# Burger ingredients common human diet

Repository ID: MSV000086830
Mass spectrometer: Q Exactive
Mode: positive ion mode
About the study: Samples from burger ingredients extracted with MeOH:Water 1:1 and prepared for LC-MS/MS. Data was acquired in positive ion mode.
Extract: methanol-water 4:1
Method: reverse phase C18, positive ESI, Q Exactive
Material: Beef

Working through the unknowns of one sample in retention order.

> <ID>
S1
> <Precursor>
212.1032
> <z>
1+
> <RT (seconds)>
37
83.0606 [2]
95.0604 [1]
96.0683 [13]
109.0762 [84] (C6H9N2+)
124.0871 [7] (C6H10N3+ (C3H4O3 lost))
125.0711 [2]
126.1027 [8] (C6H12N3+ (C3H2O3 lost))
150.1029 [2]
153.0660 [16] (C7H9N2O2+ (C2H5NO lost))
166.0977 [8] (C8H12N3O+ (CH2O2 lost))
168.1133 [14] (C8H14N3O+ (CO2 lost))
170.0926 [18] (C7H12N3O2+ (C2H2O lost))
194.0926 [8] (C9H12N3O2+ (H2O lost))
212.1032 [100] (precursor)
$$$$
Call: [M+H]+ of C9H13N3O3; probably N-Acetyl-3-methylhistidine, CC(=O)NC(Cc1cncn1C)C(=O)O or a near isomer.
Ranked candidates for C9H13N3O3 [M+H]+: N-Acetyl-3-methylhistidine, CC(=O)NC(Cc1cncn1C)C(=O)O, p=0.49 | N-Acetyl-1-methyl-histidine, CC(=O)NC(Cc1cn(C)cn1)C(=O)O, p=0.07 | not listed, p=0.44

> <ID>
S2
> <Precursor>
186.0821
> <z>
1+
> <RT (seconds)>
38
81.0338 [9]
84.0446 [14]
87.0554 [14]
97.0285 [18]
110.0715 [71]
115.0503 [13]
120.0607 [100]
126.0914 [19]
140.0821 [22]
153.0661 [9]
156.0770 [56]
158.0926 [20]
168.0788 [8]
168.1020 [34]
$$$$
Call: Fragments with one fitting formula: 126.0914 C7H12NO+, 110.0715 C5H8N3+. Commonly read as 110.0715 (histidine immonium), though other structures fit.

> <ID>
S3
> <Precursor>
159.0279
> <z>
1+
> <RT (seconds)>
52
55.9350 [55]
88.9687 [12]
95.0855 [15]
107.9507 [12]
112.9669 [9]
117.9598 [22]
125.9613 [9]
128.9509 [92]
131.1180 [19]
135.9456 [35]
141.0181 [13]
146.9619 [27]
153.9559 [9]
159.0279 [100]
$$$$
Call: Reads as inorganic or metal-containing ion.

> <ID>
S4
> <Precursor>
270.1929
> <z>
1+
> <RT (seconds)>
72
60.0562 [2]
70.0654 [2]
86.0964 [2]
98.0604 [4] (C5H8NO+)
137.0462 [6] (C5H5N4O+)
138.0499 [7]
182.1653 [3] (C10H20N3+ (C2H4N2O2 lost))
183.1494 [17] (C10H19N2O+ (C2H5N3O lost))
211.1233 [1]
211.1444 [69] (C11H19N2O2+ (CH5N3 lost))
211.1650 [2]
228.8998 [2]
253.1662 [14] (C12H21N4O2+ (NH3 lost))
270.1927 [100] (precursor)
$$$$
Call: Tentatively cyclo(L-Leu-Arg), CC(C)CC1NC(=O)C(CCCNC(=N)N)NC1=O or a related isomer (C12H23N5O2, [M+H]+).
Ranked candidates for C12H23N5O2 [M+H]+: cyclo(L-Leu-Arg), CC(C)CC1NC(=O)C(CCCNC(=N)N)NC1=O, p=0.36 | CCC(C)C1NC(=O)C(CCCNC(=N)N)NC1=O (in silico), p=0.08 | not listed, p=0.56

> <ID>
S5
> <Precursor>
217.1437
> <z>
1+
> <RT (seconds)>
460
67.0546 [7] (C5H7+)
69.0703 [33] (C5H9+)
81.0701 [13] (C6H9+)
83.0858 [8] (C6H11+)
93.0700 [13] (C7H9+)
95.0855 [13] (C7H11+)
97.0649 [23] (C6H9O+)
107.0856 [19] (C8H11+)
121.1014 [8] (C9H13+ (C2H8O4 lost))
135.1169 [100] (C10H15+ (CH6O4 lost))
153.1275 [63] (C10H17O+ (CH2O2 + H2O lost))
163.1120 [10] (C11H15O+ (3 H2O lost))
199.1329 [17] (C11H19O3+ (H2O lost))
217.1437 [53] (precursor)
$$$$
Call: [M+H]+ of C11H20O4, probably Undecanedioic acid, O=C(O)CCCCCCCCCC(=O)O.
Ranked candidates for C11H20O4 [M+H]+: Undecanedioic acid, O=C(O)CCCCCCCCCC(=O)O, p=0.86 | not listed, p=0.14

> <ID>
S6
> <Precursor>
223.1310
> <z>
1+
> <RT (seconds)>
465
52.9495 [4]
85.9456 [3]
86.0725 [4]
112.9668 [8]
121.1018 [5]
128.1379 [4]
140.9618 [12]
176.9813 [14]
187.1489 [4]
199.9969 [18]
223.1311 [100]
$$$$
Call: Ion formula C11H20NaO3+; adduct and structure open. This ion alone may not settle the call.

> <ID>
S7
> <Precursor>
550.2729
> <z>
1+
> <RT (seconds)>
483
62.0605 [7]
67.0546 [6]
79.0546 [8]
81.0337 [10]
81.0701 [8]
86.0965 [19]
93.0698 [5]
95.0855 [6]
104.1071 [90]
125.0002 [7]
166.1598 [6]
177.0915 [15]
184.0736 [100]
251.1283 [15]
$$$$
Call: Fragments with one fitting formula: 166.1598 C11H20N+, 104.1071 C5H14NO+, 95.0855 C7H11+, 93.0698 C7H9+, 86.0965 C5H12N+, 81.0701 C6H9+, 81.0337 C5H5O+, 79.0546 C6H7+, 67.0546 C5H7+, 62.0605 C2H8NO+. Commonly read as 104.1071 (choline), though other structures fit.

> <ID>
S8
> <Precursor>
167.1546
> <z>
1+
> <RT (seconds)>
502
55.0548 [3] (C4H7+)
69.0704 [6] (C5H9+ (C5H10N2 lost))
81.0701 [4] (C6H9+ (C4H10N2 lost))
83.0857 [6] (C6H11+ (C4H8N2 lost))
84.9599 [12]
93.0700 [4] (C7H9+ (C3H10N2 lost))
95.0856 [3] (C7H11+ (C3H8N2 lost))
97.0651 [3]
107.0855 [5] (C8H11+ (C2H8N2 lost))
111.0808 [3]
121.1012 [4] (C9H13+ (CH6N2 lost))
125.9644 [4]
149.1327 [13]
167.1547 [100] (precursor)
$$$$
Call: Ion formula probably C10H19N2+. The call may need more than this one scan.

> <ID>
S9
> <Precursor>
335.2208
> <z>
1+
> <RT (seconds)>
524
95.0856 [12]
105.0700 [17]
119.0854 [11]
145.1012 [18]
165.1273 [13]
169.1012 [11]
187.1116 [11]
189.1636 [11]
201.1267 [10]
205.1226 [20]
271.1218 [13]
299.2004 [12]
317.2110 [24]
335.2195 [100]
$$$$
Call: Mass differences fit H2O to 317.2110, 2 H2O to 299.2004, C6H10O4 to 189.1636. Fragments with one fitting formula: 165.1273 C11H17O+, 145.1012 C11H13+, 119.0854 C9H11+, 105.0700 C8H9+, 95.0856 C7H11+. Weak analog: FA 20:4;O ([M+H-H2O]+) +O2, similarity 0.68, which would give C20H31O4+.

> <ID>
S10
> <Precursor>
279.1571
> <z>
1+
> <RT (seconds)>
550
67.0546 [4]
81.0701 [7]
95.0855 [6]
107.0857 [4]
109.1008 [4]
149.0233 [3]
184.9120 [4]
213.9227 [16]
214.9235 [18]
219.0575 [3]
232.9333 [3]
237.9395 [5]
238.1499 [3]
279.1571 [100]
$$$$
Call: Ion formula C14H24NaO4+; adduct and structure open. This ion alone may not settle the call.

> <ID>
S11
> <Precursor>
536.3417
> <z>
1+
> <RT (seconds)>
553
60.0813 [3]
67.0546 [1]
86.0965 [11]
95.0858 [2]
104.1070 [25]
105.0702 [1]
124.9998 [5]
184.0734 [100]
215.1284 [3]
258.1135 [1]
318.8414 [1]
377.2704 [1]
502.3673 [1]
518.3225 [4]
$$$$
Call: Fragments with one fitting formula: 104.1070 C5H14NO+, 86.0965 C5H12N+. Commonly read as 104.1070 (choline), though other structures fit. Ranked ion formulas (unconfirmed): C30H50NO5S+ 0.13; C24H51NNaO10+ 0.12.

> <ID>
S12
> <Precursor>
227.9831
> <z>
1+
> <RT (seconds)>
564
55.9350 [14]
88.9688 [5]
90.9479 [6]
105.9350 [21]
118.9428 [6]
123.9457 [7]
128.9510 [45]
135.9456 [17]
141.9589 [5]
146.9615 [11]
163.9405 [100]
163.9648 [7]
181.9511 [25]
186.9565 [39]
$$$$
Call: Reads as inorganic or metal-containing ion.

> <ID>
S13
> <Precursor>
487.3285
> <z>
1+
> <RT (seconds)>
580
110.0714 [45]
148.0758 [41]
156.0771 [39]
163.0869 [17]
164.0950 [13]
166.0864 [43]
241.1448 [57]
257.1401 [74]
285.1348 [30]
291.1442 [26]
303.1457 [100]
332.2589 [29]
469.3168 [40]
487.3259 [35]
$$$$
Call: Ranked ion formulas (unconfirmed): C27H43N4O4+ 0.72. If right, neutral C27H42N4O4, [M+H]+. If C27H43N4O4+: peaks explained: 469.3168 C27H41N4O3+, 332.2589 C21H34NO2+, 303.1457 C15H19N4O3+, 285.1348 C15H17N4O2+, 257.1401 C14H17N4O+, 241.1448 C14H17N4+, 166.0864 C9H12NO2+, 163.0869 C9H11N2O+, 156.0771 C6H10N3O2+, 148.0758 C9H10NO+, 110.0714 C5H8N3+.

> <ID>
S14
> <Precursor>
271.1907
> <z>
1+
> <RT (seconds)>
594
81.0700 [18] (C6H9+)
93.0701 [16] (C7H9+)
95.0857 [21] (C7H11+)
97.1013 [14] (C7H13+)
109.1014 [16] (C8H13+)
119.0857 [21] (C9H11+)
121.1012 [20] (C9H13+)
133.1012 [38] (C10H13+)
189.1639 [51] (C14H21+ (CH6O4 lost))
207.1747 [22] (C14H23O+ (CH2O2 + H2O lost))
217.1591 [14] (C15H21O+ (3 H2O lost))
235.1696 [39] (C15H23O2+ (2 H2O lost))
253.1802 [23] (C15H25O3+ (H2O lost))
271.1906 [100] (precursor)
$$$$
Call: C15H27O4+; most likely C15H26O4 as [M+H]+. No structure assigned. Likely class: Fatty Acyls.

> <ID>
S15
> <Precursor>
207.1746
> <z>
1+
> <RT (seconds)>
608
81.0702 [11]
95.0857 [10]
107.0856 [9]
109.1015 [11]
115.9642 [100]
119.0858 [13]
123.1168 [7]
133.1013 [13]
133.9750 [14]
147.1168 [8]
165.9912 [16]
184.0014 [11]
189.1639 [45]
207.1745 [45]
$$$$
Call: C14H23O+; most likely C14H22O as [M+H]+. No structure assigned. Much of the strong signal is not assigned to this ion.

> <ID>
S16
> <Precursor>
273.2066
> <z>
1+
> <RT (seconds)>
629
69.0702 [31] (C5H9+)
81.0702 [31] (C6H9+)
83.0858 [24] (C6H11+)
95.0857 [49] (C7H11+)
97.1013 [19] (C7H13+)
109.1015 [30] (C8H13+)
121.1015 [30] (C9H13+)
135.1171 [30] (C10H15+)
139.1119 [19] (C9H15O+)
191.1794 [55] (C14H23+ (CH6O4 lost))
209.1900 [31] (C14H25O+ (CH2O2 + H2O lost))
237.1852 [18] (C15H25O2+ (2 H2O lost))
255.1952 [30] (C15H27O3+ (H2O lost))
273.2063 [100] (precursor)
$$$$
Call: Tentatively Pentadecanedioic acid, O=C(O)CCCCCCCCCCCCCC(=O)O or a related isomer (C15H28O4, [M+H]+). Likely class: Fatty Acyls.
Ranked candidates for C15H28O4 [M+H]+: Pentadecanedioic acid, O=C(O)CCCCCCCCCCCCCC(=O)O, p=0.44 | not listed, p=0.56

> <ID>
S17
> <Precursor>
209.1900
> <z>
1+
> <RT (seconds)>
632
69.0703 [29] (C5H9+)
81.0702 [16] (C6H9+)
83.0858 [12] (C6H11+)
95.0856 [27] (C7H11+)
97.1014 [12] (C7H13+)
109.1015 [20] (C8H13+)
117.9596 [100]
121.1013 [23] (C9H13+ (C5H12O lost))
126.9719 [17]
135.1170 [26] (C10H15+ (C4H10O lost))
135.9700 [15]
167.9865 [12]
191.1795 [40] (C14H23+ (H2O lost))
209.1900 [41] (precursor)
$$$$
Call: Ion formula C14H25O+; adduct and structure open.

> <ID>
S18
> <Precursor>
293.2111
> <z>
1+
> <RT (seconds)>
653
57.0704 [39] (C4H9+)
67.0547 [18] (C5H7+)
71.0859 [26] (C5H11+)
81.0700 [36] (C6H9+)
83.0860 [17] (C6H11+)
93.0700 [22] (C7H9+)
95.0857 [43] (C7H11+)
107.0857 [26] (C8H11+)
109.0647 [22] (C7H9O+)
109.1012 [25] (C8H13+)
133.1014 [18] (C10H13+)
135.1169 [17] (C10H15+)
147.1167 [18] (C11H15+)
277.2166 [100]
$$$$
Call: Ion formula C18H29O3+; adduct and structure open.

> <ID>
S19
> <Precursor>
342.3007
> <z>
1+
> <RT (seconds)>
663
59.0609 [14]
74.0967 [10] (C4H12N+)
81.0701 [22] (C6H9+)
93.0704 [10] (C7H9+)
95.0857 [19] (C7H11+)
109.1016 [14] (C8H13+)
121.1016 [11] (C9H13+)
133.1014 [10] (C10H13+)
135.1168 [13] (C10H15+)
219.2110 [16]
223.0754 [15]
279.2323 [100] (C18H31O2+ (C2H9NO lost))
292.2371 [10]
301.2371 [35]
$$$$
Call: Ion formula probably C20H40NO3+.

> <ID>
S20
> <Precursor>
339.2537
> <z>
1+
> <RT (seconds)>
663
67.0547 [24] (C5H7+)
69.0703 [17] (C5H9+)
81.0702 [45] (C6H9+)
93.0700 [19] (C7H9+)
95.0857 [39] (C7H11+)
107.0857 [18] (C8H11+)
109.1012 [29] (C8H13+)
111.0442 [100] (C6H7O2+)
121.1011 [21] (C9H13+)
135.1171 [18] (C10H15+)
293.2473 [33] (C19H33O2+ (CH2O2 lost))
303.2320 [30] (C20H31O2+ (2 H2O lost))
321.2433 [79] (C20H33O3+ (H2O lost))
339.2521 [28] (precursor)
$$$$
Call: Ion formula probably C20H35O4+. This scan alone may not settle the call.

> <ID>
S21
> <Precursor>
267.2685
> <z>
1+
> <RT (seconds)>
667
57.0704 [45] (C4H9+)
67.0546 [40] (C5H7+)
69.0703 [34] (C5H9+)
71.0860 [35] (C5H11+)
81.0702 [73] (C6H9+)
83.0857 [34] (C6H11+)
85.0649 [26] (C5H9O+)
85.1014 [18] (C6H13+)
95.0856 [100] (C7H11+)
97.1014 [30] (C7H13+)
98.9843 [15]
109.1013 [55] (C8H13+)
123.1168 [29] (C9H15+)
267.2675 [27] (precursor)
$$$$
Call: A weak lead: FOH 18:2, C18H34O, [M+H]+.

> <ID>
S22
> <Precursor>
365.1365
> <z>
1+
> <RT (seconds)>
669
56.0265 [2]
67.0547 [3] (C5H7+)
81.0702 [5] (C6H9+)
95.0858 [3] (C7H11+)
109.1012 [4] (C8H13+)
121.1012 [4] (C9H13+)
135.1170 [4] (C10H15+)
202.0124 [3]
347.2569 [5]
347.2966 [4]
365.1363 [100] (precursor)
$$$$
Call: Ion formula probably C20H22NaO5+.

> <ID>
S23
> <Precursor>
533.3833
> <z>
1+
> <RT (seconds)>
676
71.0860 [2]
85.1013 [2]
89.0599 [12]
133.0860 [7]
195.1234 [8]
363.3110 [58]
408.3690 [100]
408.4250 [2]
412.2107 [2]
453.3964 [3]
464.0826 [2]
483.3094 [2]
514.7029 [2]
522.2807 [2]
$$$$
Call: Fragments with one fitting formula: 133.0860 C6H13O3+, 89.0599 C4H9O2+.

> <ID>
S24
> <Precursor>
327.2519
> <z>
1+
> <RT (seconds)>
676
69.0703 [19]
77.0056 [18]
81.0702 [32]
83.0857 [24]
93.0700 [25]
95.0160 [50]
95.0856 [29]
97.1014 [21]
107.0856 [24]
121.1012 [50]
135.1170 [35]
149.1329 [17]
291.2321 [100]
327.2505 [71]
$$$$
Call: Mass differences fit 2 H2O to 291.2321. Fragments with one fitting formula: 149.1329 C11H17+, 135.1170 C10H15+, 121.1012 C9H13+, 107.0856 C8H11+, 97.1014 C7H13+, 95.0856 C7H11+, 93.0700 C7H9+, 83.0857 C6H11+, 81.0702 C6H9+, 69.0703 C5H9+.

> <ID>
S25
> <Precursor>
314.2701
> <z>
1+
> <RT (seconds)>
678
57.0705 [7] (C4H9+)
67.0547 [5] (C5H7+)
71.0861 [11] (C5H11+)
81.0701 [16] (C6H9+)
85.1015 [5] (C6H13+)
95.0858 [14] (C7H11+)
109.0650 [30] (C7H9O+)
137.1328 [5] (C10H17+)
155.1431 [20] (C10H19O+)
221.1902 [30] (C15H25O+ (C3H11NO2 lost))
261.2214 [9] (C18H29O+ (2 H2O + NH3 lost))
273.1850 [9]
279.2323 [100] (C18H31O2+ (H2O + NH3 lost))
297.2431 [5] (C18H33O3+ (NH3 lost))
$$$$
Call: C18H36NO3+; most likely C18H32O3 as [M+NH4]+. No structure assigned.

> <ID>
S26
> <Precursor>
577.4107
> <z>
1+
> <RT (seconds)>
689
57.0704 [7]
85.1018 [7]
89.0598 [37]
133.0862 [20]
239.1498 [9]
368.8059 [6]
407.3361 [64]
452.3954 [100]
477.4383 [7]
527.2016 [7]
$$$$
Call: Fragments with one fitting formula: 133.0862 C6H13O3+, 89.0598 C4H9O2+, 85.1018 C6H13+, 57.0704 C4H9+. Commonly read as 133.0862 (polyethylene glycol unit), 89.0598 (polyethylene glycol unit), though other structures fit.

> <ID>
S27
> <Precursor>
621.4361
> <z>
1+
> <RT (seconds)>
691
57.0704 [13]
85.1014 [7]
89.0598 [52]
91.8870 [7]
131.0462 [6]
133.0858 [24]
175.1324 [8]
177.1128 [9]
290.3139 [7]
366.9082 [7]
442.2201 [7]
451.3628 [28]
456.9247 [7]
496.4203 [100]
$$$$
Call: Fragments with one fitting formula: 133.0858 C6H13O3+, 89.0598 C4H9O2+, 85.1014 C6H13+, 57.0704 C4H9+. Commonly read as 133.0858 (polyethylene glycol unit), 89.0598 (polyethylene glycol unit), though other structures fit.

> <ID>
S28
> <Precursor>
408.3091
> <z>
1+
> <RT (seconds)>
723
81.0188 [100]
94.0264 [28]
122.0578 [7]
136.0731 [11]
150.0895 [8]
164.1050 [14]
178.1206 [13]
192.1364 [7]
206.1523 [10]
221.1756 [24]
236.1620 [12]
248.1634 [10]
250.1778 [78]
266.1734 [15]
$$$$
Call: Ranked ion formulas (unconfirmed): C22H43NNaO4+ 0.09.

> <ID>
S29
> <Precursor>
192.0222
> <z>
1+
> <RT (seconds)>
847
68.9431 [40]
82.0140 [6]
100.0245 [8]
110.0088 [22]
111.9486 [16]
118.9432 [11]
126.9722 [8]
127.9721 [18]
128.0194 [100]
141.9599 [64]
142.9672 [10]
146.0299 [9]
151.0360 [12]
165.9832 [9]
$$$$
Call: Reads as inorganic or metal-containing ion.
